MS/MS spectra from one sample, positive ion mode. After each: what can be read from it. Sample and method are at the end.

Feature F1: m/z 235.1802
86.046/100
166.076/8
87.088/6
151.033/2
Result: Tentative composition C14H23N2O+. Much of the strong signal is not assigned to this ion. tR 1.8 min. Energy setting: 35.

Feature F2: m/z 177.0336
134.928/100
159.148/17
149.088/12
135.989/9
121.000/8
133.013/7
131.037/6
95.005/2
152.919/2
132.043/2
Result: Likely inorganic or metal-containing ion. This scan alone may not settle the call. tR 2.0 min. Energy setting: 35.

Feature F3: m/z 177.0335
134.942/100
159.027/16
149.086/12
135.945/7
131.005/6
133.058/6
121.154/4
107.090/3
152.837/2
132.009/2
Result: Likely inorganic or metal-containing ion. This scan alone may not settle the call. tR 2.0 min. Energy setting: 35.

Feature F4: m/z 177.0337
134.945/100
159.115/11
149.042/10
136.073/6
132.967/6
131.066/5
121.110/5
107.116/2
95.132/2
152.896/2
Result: Likely inorganic or metal-containing ion. This scan alone may not settle the call. tR 1.8 min. Energy setting: 35.

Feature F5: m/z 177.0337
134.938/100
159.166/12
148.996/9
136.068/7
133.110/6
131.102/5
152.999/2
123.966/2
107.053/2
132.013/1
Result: Likely inorganic or metal-containing ion. This scan alone may not settle the call. tR 1.9 min. Energy setting: 35.

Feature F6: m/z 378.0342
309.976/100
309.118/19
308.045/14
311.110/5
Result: Likely inorganic or metal-containing ion. This scan alone may not settle the call. tR 2.0 min. Energy setting: 35.

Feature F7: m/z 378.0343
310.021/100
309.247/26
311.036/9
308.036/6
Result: Likely inorganic or metal-containing ion. This scan alone may not settle the call. tR 1.8 min. Energy setting: 35.

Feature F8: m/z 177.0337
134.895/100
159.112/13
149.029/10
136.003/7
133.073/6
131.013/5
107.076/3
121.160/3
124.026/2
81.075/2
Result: Likely inorganic or metal-containing ion. This scan alone may not settle the call. tR 1.9 min. Energy setting: 35.

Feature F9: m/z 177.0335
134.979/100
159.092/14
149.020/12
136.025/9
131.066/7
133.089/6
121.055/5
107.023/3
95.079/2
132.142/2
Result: Likely inorganic or metal-containing ion. This scan alone may not settle the call. tR 1.9 min. Energy setting: 35.

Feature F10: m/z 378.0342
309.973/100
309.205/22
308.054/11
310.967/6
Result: Likely inorganic or metal-containing ion. This scan alone may not settle the call. tR 2.0 min. Energy setting: 35.

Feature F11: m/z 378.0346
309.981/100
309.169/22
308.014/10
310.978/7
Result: Likely inorganic or metal-containing ion. tR 1.9 min. Energy setting: 35.

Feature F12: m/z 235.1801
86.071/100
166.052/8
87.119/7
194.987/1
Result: Tentative composition C14H23N2O+. tR 2.0 min. Energy setting: 35.

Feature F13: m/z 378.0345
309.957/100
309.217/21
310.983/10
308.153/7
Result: Likely inorganic or metal-containing ion. tR 1.8 min. Energy setting: 35.

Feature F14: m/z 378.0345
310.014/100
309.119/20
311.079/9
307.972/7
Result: Likely inorganic or metal-containing ion. This scan alone may not settle the call. tR 1.9 min. Energy setting: 35.

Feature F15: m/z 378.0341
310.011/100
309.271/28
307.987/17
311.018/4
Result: Likely inorganic or metal-containing ion. This scan alone may not settle the call. tR 2.0 min. Energy setting: 35.

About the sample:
Listed for the study as a whole: Jatropha curcas, blank sample
Instrument: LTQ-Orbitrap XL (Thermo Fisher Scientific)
Run details: isolate: KDRI2022_SE15_JC0001; tissue: fruit; organism: Jatropha curcas; dev stage: stage 1 (female flower-buds)
Dataset: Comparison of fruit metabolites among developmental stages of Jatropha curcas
